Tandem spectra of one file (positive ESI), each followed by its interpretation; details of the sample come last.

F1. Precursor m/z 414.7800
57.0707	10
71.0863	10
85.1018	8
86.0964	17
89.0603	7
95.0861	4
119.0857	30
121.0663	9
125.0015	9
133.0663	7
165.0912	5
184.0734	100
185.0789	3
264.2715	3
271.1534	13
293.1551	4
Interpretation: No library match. No formula scored well. RT = 309 s

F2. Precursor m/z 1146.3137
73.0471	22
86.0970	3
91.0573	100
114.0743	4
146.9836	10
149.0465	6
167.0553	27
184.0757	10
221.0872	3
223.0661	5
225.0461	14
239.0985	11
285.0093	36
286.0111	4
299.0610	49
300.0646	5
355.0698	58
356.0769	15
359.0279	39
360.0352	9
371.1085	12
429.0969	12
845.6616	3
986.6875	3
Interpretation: Likely siloxane background ion. RT = 350 s

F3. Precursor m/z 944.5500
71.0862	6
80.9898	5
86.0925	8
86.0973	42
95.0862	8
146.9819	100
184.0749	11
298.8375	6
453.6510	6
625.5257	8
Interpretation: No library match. No formula scored well. RT = 350 s

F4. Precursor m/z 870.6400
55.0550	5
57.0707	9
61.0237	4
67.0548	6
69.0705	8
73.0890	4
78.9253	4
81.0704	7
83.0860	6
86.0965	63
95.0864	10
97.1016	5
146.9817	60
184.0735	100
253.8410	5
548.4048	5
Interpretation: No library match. No formula scored well. RT = 353 s

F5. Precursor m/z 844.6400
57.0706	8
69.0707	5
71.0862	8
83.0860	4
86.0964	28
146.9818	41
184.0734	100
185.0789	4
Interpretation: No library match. No formula scored well. RT = 412 s

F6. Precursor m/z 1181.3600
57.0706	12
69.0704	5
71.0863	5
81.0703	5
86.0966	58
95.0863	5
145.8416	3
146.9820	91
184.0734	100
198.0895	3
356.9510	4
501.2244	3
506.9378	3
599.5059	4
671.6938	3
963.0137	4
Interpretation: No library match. No formula scored well. RT = 349 s

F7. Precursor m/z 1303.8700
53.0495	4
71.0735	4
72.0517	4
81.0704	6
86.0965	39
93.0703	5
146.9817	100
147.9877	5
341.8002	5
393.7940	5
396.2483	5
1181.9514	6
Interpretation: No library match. No formula scored well. RT = 407 s

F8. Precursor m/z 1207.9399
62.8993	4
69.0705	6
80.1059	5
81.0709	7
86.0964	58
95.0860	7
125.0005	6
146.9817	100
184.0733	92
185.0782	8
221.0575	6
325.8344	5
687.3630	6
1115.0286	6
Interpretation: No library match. No formula scored well. RT = 342 s

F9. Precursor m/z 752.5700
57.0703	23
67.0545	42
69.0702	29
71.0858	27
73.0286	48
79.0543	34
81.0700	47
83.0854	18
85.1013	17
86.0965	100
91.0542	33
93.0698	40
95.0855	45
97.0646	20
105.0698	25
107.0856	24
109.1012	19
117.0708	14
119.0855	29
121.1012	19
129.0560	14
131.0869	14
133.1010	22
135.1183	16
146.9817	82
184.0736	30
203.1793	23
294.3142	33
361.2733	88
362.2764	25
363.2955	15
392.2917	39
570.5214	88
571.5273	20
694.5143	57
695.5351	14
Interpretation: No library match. No formula scored well. RT = 326 s

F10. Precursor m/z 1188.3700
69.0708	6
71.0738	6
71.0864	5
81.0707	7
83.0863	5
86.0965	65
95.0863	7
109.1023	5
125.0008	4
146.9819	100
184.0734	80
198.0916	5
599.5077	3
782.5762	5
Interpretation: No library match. No formula scored well. RT = 320 s

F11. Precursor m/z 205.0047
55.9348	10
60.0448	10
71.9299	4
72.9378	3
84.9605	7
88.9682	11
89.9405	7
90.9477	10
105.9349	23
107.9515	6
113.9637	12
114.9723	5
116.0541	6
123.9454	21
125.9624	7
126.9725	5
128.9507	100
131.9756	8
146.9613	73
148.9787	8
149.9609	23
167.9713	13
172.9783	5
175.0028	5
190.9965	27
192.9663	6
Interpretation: Likely inorganic or metal-containing ion. RT = 19 s

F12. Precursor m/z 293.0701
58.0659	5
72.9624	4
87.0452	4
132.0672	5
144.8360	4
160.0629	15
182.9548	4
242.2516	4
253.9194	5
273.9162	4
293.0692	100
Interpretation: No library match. Ranked ion formulas (unconfirmed): C12H13N4O3S+ 0.30. RT = 66 s

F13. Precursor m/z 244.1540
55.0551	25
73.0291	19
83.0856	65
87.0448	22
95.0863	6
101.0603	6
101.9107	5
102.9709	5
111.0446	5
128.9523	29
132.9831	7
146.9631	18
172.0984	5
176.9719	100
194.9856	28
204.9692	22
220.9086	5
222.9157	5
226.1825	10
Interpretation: Ion formula probably C12H22NO4+. Some main peaks are unassigned, so the spectrum may be mixed. RT = 282 s

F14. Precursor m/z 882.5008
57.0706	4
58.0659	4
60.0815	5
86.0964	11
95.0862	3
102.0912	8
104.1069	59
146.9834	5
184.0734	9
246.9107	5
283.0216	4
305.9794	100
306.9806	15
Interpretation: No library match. No formula scored well. RT = 314 s

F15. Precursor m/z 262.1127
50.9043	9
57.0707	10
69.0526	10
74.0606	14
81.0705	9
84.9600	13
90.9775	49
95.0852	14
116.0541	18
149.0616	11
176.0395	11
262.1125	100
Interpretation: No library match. No formula scored well. Mass differences fit C6H10O4 to 116.0541. RT = 221 s

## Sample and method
Mass spectrometer: Q Exactive
Method: C18 RP-UHPLC, positive mode, Q Exactive
Run type: blank
Project: ONR HumanStudy
Keywords: Sleep
